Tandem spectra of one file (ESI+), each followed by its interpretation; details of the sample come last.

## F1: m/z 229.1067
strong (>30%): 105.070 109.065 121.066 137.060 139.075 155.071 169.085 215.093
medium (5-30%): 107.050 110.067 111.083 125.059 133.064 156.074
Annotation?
C11H17O5+; most likely C11H16O5 as [M+H]+. No structure assigned. Retention 0.9 min.
Assigned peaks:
  105.070 = C8H9+
  107.050 = C7H7O+
  109.065 = C7H9O+
  125.059 = C7H9O2+
  133.064 = C9H9O+ (loss of C2H8O4)
  137.060 = C8H9O2+ (loss of C3H8O3)
  139.075 = C8H11O2+ (loss of C3H6O3)
  155.071 = C8H11O3+ (loss of C3H6O2)
  169.085 = C9H13O3+ (loss of C2H4O2)

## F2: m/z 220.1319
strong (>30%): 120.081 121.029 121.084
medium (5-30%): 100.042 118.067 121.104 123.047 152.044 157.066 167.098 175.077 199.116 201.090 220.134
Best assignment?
Tentative composition C13H18NO2+. Much of the strong signal is not assigned to this ion. Retention 2.7 min.

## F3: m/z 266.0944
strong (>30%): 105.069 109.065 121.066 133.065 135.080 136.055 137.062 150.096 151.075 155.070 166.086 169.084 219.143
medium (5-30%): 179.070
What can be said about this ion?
Ranked ion formulas (unconfirmed): C12H16N3O2S+ 0.61. If right, neutral C12H15N3O2S, [M+H]+. Assuming C12H16N3O2S+: assigned ions: 166.086 C9H12NO2+, 151.075 C9H11O2+, 135.080 C9H11O+, 133.065 C9H9O+, 109.065 C7H9O+, 105.069 C8H9+. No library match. Retention 1.1 min.

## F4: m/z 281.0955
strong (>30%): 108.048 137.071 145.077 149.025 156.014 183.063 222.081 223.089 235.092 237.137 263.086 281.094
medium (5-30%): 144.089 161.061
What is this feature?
Neutral losses: H2O to 263.086. No formula scored well. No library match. Retention 3.7 min.

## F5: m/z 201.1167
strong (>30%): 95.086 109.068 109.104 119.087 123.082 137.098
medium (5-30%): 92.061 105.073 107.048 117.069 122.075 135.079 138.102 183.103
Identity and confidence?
Low-mass fragments fit 95.086 C7H11+. No formula scored well. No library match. Retention 3.5 min.

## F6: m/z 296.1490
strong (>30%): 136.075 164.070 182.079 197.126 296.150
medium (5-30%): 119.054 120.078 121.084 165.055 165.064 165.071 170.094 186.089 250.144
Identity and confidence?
C15H22NO5+; most likely C15H21NO5 as [M+H]+. No structure assigned. Retention 1.7 min.
Assigned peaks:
  121.084 = C5H13O3+
  136.075 = C8H10NO+
  164.070 = C9H10NO2+
  165.055 = C9H9O3+
  170.094 = C12H12N+
  182.079 = C9H12NO3+
  186.089 = C12H12NO+
  250.144 = C14H20NO3+ (loss of CH2O2)
  296.150 = C15H22NO5+ (precursor)

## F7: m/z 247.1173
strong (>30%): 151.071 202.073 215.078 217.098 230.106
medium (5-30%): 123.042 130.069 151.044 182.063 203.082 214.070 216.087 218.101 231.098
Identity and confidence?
Tentative composition C11H19O6+. This ion alone may not settle the call. Much of the strong signal is not assigned to this ion. Retention 1.0 min.

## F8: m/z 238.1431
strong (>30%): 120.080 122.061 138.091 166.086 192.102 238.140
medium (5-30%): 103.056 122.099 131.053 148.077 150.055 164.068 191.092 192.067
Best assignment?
Tentative composition C13H20NO3+. Retention 0.6 min.
Assigned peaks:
  120.080 = C8H10N+
  122.061 = C7H8NO+
  138.091 = C8H12NO+
  148.077 = C9H10NO+ (loss of C4H10O2)
  150.055 = C8H8NO2+ (loss of C5H12O)
  164.068 = C9H10NO2+ (loss of C4H10O)
  166.086 = C9H12NO2+ (loss of C4H8O)
  192.102 = C11H14NO2+ (loss of C2H6O)
  238.140 = C13H20NO3+ (precursor)

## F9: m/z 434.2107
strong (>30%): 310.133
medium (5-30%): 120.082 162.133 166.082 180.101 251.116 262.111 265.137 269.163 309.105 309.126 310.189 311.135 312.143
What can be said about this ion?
Ranked ion formulas (unconfirmed): C22H32N3O4S+ 0.11. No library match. Retention 4.8 min.

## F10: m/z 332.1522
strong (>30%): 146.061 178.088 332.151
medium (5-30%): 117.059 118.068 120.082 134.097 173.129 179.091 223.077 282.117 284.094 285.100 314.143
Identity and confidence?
C15H26NO5S+; most likely C15H25NO5S as [M+H]+. No structure assigned. Retention 3.5 min.
Ranked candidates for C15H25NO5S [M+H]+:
  0.13 COc1cc(O)c(C(O)CNC(C)(C)C)cc1CS(C)(=O)=O (in silico)
  0.87 none of these
Assigned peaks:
  118.068 = C5H12NS+
  178.088 = C7H16NO2S+
  223.077 = C12H15O2S+
  282.117 = C14H20NO3S+ (loss of CH6O2)
  284.094 = C13H18NO4S+ (loss of C2H8O)
  314.143 = C15H24NO4S+ (loss of H2O)
  332.151 = C15H26NO5S+ (precursor)

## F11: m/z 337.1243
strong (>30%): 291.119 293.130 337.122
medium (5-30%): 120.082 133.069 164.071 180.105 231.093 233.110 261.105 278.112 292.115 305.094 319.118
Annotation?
Neutral losses: CH2O2 to 291.119. No formula scored well. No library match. Retention 4.5 min.

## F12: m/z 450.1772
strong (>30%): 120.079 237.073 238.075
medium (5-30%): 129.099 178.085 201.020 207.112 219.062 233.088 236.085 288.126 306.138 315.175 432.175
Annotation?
Neutral losses: C6H10O5 to 288.126. No formula scored well. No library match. Retention 1.7 min.

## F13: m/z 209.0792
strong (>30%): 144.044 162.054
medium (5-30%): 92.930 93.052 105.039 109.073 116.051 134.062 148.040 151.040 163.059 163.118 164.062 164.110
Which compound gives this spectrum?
No formula scored well. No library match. Retention 2.1 min.

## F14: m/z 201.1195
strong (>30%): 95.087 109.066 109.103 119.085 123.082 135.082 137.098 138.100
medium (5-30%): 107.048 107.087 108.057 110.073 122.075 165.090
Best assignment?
No formula scored well. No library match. Retention 3.5 min.

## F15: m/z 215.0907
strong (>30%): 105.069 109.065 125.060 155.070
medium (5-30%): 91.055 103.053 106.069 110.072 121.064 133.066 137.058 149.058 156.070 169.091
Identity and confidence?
Tentative composition C10H15O5+. Retention 1.6 min.
Assigned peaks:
  91.055 = C7H7+
  103.053 = C8H7+
  105.069 = C8H9+
  109.065 = C7H9O+
  121.064 = C8H9O+ (loss of C2H6O4)
  125.060 = C7H9O2+ (loss of C3H6O3)
  137.058 = C8H9O2+ (loss of C2H6O3)
  149.058 = C9H9O2+ (loss of CH6O3)
  155.070 = C8H11O3+ (loss of C2H4O2)

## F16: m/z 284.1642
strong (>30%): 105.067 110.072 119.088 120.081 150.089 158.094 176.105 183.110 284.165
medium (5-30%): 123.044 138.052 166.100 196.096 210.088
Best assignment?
Tentative composition C18H22NO2+. Much of the strong signal is not assigned to this ion. Retention 1.4 min.

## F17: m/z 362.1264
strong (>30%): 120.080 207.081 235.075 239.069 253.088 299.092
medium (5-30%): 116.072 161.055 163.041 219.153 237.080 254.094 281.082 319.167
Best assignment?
Tentative composition C18H20NO7+. A better scan would help confirm this. Retention 3.1 min.
Assigned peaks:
  116.072 = C5H10NO2+
  120.080 = C8H10N+
  207.081 = C15H11O+
  235.075 = C16H11O2+
  239.069 = C15H11O3+
  281.082 = C17H13O4+ (loss of CH7NO3)
  299.092 = C17H15O5+ (loss of CH5NO2)

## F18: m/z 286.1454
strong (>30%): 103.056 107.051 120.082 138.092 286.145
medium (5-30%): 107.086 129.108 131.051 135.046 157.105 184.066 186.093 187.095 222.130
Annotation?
Tentative composition C17H20NO3+. A better scan would help confirm this. Much of the strong signal is not assigned to this ion. Retention 3.5 min.

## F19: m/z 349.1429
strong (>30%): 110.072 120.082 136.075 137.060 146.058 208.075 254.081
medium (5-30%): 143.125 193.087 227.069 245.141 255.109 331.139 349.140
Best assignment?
Ranked ion formulas (unconfirmed): C14H25N2O6S+ 0.09. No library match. Retention 3.1 min.

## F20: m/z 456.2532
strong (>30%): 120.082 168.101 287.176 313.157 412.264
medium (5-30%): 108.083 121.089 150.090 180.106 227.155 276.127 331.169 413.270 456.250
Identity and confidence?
Neutral losses: CO2 to 412.264. No formula scored well. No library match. Retention 4.7 min.

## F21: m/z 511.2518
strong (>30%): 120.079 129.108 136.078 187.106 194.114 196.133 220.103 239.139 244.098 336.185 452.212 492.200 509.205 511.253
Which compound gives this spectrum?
Tentative composition C25H36N4NaO6+. This ion alone may not settle the call. Retention 4.1 min.
Assigned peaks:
  196.133 = C11H18NO2+
  220.103 = C9H15N3NaO2+
  336.185 = C15H27N3NaO4+
  511.253 = C25H36N4NaO6+ (precursor)

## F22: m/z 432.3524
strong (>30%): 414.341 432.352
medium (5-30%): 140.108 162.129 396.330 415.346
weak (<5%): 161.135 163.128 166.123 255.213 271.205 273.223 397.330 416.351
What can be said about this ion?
Neutral losses: H2O to 414.341, 2 H2O to 396.330. No formula scored well. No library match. Retention 4.7 min.

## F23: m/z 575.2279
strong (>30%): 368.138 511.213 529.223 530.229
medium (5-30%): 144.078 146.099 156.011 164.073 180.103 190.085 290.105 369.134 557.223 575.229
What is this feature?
Neutral losses: CH2O2 to 529.223, CH2O2 + H2O to 511.213. Ranked ion formulas (unconfirmed): C28H39N4O5S2+ 0.13. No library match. Retention 3.9 min.

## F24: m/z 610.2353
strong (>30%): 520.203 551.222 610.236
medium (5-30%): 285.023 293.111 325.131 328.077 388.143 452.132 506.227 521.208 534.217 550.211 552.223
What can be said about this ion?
Neutral losses: C2H4O2 to 550.211. No formula scored well. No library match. Retention 3.7 min.

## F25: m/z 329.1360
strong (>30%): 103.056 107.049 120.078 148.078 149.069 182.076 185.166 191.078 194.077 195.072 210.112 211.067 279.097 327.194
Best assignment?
C14H21N2O7+; most likely C14H20N2O7 as [M+H]+. No structure assigned. A better scan would help confirm this. Retention 2.8 min.
Ranked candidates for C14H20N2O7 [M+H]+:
  0.17 CC=C(NC1=C(OC)C(=NCC(=O)O)CC(O)(CO)C1)C(=O)O
  0.06 COC1=C(NC(C(=O)O)C(C)O)C=C(CO)CC1=NCC(=O)O (in silico)
  0.77 none of these
Assigned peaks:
  107.049 = C7H7O+
  149.069 = C8H9N2O+
  210.112 = C11H16NO3+
  279.097 = C13H15N2O5+ (loss of CH6O2)

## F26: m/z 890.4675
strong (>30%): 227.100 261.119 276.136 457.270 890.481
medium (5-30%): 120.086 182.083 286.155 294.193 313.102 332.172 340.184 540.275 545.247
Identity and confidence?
Tentative composition C41H64N9O13+. A better scan would help confirm this. Retention 4.3 min.

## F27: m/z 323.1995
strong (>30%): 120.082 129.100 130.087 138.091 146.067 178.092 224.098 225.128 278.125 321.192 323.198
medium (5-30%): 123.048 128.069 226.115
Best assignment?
Low-mass fragments fit 130.087 C6H12NO2+. No formula scored well. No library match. Retention 3.3 min.

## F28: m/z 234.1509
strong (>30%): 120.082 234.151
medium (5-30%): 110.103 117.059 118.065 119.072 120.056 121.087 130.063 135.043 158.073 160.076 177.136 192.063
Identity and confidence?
Ranked ion formulas (unconfirmed): C14H20NO2+ 0.35. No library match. Retention 3.5 min.

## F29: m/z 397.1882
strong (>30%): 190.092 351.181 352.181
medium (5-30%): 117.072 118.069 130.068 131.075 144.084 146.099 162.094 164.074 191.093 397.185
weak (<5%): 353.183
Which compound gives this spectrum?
Neutral losses: CH2O2 to 351.181. Ranked ion formulas (unconfirmed): C18H29N4O4S+ 0.10. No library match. Retention 4.3 min.

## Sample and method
Organisms in the study include: Homo sapiens, Rattus norvegicus
Mass spectrometer: maXis
Preparation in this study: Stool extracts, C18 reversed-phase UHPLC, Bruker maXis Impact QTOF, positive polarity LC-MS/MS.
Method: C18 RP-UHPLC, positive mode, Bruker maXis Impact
Material: stool
Project: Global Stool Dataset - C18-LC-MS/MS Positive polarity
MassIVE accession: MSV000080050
